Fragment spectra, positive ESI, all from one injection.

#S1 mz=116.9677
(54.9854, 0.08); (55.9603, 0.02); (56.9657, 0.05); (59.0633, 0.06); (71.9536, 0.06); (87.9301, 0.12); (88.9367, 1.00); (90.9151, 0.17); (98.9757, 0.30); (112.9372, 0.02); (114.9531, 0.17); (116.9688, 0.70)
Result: Reads as inorganic or metal-containing ion. Confidence 0.80. Elutes at 190 s.

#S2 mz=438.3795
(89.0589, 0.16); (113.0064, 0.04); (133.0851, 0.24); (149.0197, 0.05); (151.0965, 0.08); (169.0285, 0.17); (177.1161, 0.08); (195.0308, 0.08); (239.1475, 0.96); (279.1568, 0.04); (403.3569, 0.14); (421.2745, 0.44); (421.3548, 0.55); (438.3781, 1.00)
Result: Likely formula C23H48O6 ([M+NH4]+, ion C23H52NO6+). Elutes at 191 s.

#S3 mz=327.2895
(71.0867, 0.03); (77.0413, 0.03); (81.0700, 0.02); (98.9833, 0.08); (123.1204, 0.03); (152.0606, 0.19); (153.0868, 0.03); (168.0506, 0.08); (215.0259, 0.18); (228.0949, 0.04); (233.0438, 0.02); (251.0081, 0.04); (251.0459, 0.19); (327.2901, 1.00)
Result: Tentative composition C20H39O3+. This ion alone may not settle the call. Elutes at 203 s.

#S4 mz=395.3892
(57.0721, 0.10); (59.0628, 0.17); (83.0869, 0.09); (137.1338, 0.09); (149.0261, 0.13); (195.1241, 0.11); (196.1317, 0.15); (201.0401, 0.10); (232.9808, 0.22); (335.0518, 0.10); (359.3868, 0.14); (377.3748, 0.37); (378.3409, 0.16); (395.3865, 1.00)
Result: Tentative composition C26H51O2+. This scan alone may not settle the call. Elutes at 229 s.

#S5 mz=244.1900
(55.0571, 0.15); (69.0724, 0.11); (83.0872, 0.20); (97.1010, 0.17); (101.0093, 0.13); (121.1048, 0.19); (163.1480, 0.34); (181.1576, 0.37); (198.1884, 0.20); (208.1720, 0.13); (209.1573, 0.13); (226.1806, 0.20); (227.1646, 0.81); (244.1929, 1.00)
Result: The ion is C13H26NO3+. This scan alone may not settle the call. Elutes at 201 s.

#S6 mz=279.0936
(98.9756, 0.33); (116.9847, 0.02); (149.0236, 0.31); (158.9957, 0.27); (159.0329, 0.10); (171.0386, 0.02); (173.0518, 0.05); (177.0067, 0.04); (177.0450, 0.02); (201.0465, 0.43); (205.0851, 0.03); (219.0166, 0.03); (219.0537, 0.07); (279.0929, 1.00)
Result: Triphenylphosphine oxide, O=P(c1ccccc1)(c1ccccc1)c1ccccc1 or a close isomer (C18H15OP, [M+H]+). Elutes at 211 s.

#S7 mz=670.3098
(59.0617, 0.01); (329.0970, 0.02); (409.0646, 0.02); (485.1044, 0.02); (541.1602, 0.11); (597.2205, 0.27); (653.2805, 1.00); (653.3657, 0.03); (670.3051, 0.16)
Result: Tentative formulas, best first: C32H48NO14+ (83% of fragment height). Elutes at 230 s.

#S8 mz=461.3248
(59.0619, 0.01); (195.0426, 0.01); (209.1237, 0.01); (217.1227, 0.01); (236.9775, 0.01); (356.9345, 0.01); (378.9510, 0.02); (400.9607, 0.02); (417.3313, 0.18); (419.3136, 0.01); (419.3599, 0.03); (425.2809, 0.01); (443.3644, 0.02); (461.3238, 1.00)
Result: The ion is C26H46NaO5+. This ion alone may not settle the call. Elutes at 249 s.

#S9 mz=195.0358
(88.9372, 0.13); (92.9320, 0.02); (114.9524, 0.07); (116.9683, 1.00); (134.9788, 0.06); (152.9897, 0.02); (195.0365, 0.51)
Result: Reads as inorganic or metal-containing ion. Confidence 0.80. Elutes at 221 s.

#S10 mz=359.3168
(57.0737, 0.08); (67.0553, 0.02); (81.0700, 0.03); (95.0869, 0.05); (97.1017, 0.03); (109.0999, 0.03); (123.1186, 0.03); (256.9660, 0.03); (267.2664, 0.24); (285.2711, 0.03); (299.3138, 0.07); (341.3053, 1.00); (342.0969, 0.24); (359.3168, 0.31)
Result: A weak lead: MG 18:0, C21H42O4, [M+H]+. This scan alone may not settle the call. Confidence 0.60. Elutes at 227 s.
Assigned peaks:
m/z 341.3053 C21H41O3+ loss of H2O
m/z 359.3168 C21H43O4+ precursor

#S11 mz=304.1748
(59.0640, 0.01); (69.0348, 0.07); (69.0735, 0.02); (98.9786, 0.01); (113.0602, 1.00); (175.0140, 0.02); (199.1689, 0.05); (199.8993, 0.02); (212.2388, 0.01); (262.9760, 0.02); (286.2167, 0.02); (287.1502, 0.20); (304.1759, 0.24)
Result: [M+NH4]+ of C14H22O6, probably C=C(C)C(=O)OCCOCCOCCOC(=O)C(=C)C. Confidence 0.79. Elutes at 215 s.
Assigned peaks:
m/z 113.0602 C6H9O2+
m/z 199.1689 C12H23O2+
m/z 287.1502 C14H23O6+ loss of NH3
m/z 304.1759 C14H26NO6+ precursor
Ranked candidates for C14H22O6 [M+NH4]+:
C=C(C)C(=O)OCCOCCOCCOC(=O)C(=C)C 79%
other 21%

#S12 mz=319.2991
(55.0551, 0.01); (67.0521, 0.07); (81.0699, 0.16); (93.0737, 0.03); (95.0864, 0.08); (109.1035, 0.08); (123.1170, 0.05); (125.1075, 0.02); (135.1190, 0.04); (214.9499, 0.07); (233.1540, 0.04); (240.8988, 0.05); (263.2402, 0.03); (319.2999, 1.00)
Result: Tentative composition C22H39O+. This scan alone may not settle the call. Elutes at 237 s.

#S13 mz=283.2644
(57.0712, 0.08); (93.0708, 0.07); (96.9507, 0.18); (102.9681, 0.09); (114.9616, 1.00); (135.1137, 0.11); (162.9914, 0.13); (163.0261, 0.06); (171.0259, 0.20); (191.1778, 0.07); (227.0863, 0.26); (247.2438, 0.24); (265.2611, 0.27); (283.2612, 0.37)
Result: The ion is C18H35O2+. Much of the strong signal is not assigned to this ion. Elutes at 191 s.

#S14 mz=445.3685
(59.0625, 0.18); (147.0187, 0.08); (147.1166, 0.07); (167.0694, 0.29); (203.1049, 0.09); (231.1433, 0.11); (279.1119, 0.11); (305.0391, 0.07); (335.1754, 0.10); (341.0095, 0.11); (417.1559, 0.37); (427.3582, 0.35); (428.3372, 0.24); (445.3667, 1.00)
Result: Tentative composition C29H49O3+. Elutes at 233 s.

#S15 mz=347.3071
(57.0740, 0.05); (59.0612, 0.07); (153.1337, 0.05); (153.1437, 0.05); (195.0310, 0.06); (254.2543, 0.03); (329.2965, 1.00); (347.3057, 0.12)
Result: [M+H]+ of C20H43O2P; a weak lead is didecylphosphinic acid, CCCCCCCCCCP(=O)(O)CCCCCCCCCC or something close to it. This scan alone may not settle the call. Confidence 0.53. Elutes at 198 s.
Ranked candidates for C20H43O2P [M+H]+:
didecylphosphinic acid, CCCCCCCCCCP(=O)(O)CCCCCCCCCC 53%
other 47%

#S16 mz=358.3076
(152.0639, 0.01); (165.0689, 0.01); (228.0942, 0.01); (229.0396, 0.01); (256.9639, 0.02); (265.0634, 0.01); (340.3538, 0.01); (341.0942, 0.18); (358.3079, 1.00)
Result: The ion is C22H41NNaO+. This ion alone may not settle the call. Elutes at 235 s.

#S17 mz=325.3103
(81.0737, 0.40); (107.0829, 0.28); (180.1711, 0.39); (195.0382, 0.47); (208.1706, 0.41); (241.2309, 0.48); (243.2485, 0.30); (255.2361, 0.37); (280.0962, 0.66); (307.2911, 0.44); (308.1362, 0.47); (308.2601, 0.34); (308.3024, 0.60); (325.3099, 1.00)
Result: The ion is C21H41O2+. This scan alone may not settle the call. Elutes at 250 s.

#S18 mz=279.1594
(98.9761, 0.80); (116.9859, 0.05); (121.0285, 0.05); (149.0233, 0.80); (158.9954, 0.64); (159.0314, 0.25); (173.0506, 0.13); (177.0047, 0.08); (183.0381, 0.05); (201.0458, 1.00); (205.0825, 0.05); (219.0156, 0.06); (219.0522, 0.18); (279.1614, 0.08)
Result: Tentative composition C16H23O4+. Possibly formed in the source. Much of the strong signal is not assigned to this ion. Elutes at 252 s.

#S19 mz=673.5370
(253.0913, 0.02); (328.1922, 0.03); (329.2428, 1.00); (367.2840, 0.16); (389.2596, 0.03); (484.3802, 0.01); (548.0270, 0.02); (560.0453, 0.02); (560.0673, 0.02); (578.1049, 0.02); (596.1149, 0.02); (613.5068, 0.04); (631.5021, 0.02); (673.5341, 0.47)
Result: Tentative formulas, best first: C37H73N2O8+ (71% of fragment height). Elutes at 200 s.

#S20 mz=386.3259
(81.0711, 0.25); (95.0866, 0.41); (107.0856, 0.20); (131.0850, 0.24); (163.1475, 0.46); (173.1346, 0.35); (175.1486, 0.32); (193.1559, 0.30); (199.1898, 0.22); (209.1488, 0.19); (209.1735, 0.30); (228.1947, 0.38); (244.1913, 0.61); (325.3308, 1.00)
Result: Tentative composition C22H44NO4+. This ion alone may not settle the call. Elutes at 191 s.

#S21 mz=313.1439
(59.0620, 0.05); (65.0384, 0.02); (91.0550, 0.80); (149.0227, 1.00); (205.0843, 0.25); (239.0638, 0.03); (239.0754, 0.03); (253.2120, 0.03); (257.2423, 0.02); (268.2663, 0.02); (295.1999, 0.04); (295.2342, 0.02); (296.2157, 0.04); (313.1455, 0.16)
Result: The ion is C19H21O4+. This scan alone may not settle the call. Elutes at 223 s.

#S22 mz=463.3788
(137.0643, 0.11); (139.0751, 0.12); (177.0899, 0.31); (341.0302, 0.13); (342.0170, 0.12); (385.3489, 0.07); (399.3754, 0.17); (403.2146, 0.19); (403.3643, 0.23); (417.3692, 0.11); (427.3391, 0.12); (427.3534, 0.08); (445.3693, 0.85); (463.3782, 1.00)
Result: The ion is C29H51O4+. This scan alone may not settle the call. Elutes at 212 s.

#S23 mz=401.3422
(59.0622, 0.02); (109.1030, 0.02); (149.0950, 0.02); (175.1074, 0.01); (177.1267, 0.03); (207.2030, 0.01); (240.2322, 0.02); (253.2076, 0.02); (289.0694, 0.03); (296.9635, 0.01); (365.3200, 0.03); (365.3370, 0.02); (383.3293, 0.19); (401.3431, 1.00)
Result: The ion is C27H45O2+. Elutes at 232 s.

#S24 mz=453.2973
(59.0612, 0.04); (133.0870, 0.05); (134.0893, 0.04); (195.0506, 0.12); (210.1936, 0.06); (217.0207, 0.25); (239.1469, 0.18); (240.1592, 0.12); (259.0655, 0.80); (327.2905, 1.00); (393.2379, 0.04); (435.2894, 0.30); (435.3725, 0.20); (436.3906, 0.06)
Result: Tentative composition C22H46O7P+. This scan alone may not settle the call. Elutes at 202 s.

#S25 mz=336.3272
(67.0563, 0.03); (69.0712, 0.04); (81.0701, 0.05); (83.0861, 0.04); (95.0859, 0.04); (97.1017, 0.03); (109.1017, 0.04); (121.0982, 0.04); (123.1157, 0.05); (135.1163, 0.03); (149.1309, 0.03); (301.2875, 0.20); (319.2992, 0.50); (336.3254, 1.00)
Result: The ion is C22H42NO+. This scan alone may not settle the call. Confidence 0.98. Elutes at 237 s.
Assigned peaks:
m/z 81.0701 C6H9+
m/z 83.0861 C6H11+
m/z 95.0859 C7H11+
m/z 97.1017 C7H13+
m/z 109.1017 C8H13+
m/z 135.1163 C10H15+
m/z 319.2992 C22H39O+ loss of NH3
m/z 336.3254 C22H42NO+ precursor

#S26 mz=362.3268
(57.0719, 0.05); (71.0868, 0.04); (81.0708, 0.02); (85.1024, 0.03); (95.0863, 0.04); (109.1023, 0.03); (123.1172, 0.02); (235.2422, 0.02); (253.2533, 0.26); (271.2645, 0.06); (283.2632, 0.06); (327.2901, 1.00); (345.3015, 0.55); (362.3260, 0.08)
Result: Probably MG 17:0, C20H40O4, as [M+NH4]+. Confidence 0.83. Elutes at 194 s.
Assigned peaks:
m/z 253.2533 C17H33O+
m/z 271.2645 C17H35O2+ loss of C3H9NO2
m/z 283.2632 C18H35O2+ loss of C2H9NO2
m/z 327.2901 C20H39O3+ loss of H2O + NH3
m/z 345.3015 C20H41O4+ loss of NH3
m/z 362.3260 C20H44NO4+ precursor

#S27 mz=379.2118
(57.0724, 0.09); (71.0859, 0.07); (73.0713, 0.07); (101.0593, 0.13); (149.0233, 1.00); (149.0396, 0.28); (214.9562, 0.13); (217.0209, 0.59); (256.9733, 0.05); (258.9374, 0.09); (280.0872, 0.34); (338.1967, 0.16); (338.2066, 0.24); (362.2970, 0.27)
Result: Tentative composition C21H31O6+. This scan alone may not settle the call. Elutes at 198 s.

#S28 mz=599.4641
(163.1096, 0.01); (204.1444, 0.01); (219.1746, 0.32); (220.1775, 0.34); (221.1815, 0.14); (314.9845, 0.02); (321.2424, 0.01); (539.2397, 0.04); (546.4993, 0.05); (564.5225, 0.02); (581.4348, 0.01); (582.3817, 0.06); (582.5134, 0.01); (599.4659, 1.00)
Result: Tentative composition C36H64NaO5+. This ion alone may not settle the call. Elutes at 199 s.

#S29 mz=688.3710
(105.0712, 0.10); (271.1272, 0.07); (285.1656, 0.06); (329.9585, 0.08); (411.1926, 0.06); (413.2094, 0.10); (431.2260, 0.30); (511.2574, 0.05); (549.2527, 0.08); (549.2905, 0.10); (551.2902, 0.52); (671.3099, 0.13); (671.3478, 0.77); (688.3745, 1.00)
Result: Precursor loses NH3 to 671.3478. Low-mass fragments fit 105.0712 C8H9+. Elutes at 228 s.

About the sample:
Organism or sample type: Homo sapiens
Study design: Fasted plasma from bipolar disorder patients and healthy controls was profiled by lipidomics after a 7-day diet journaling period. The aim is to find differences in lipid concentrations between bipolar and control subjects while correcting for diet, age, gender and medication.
Material: fasted plasma
Clinical group: bipolar disorder (type I)
Method: positive mode QTOF
Title: Metabolomics Workbench ST000664 - GNPS - Nutritional Psychiatric Illness Studies
Tags: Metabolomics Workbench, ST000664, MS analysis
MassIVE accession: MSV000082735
